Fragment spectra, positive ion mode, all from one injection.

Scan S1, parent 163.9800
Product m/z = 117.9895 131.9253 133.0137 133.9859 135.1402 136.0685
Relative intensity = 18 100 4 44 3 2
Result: Likely inorganic or metal-containing ion. This scan alone may not settle the call. (p = 0.78). tR 930 s.

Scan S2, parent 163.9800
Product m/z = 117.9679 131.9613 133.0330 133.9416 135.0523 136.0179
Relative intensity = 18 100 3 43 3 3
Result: Likely inorganic or metal-containing ion. This scan alone may not settle the call. (p = 0.78). tR 929 s.

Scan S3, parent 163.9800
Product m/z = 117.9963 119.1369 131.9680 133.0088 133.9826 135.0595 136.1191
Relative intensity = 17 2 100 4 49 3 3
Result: Likely inorganic or metal-containing ion. This scan alone may not settle the call. (p = 0.78). tR 931 s.

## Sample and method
Organism: Homo sapiens
Acquired on: LTQ Orbitrap Velos (Thermo Scientific)
Sample: material: maternal plasma
Project: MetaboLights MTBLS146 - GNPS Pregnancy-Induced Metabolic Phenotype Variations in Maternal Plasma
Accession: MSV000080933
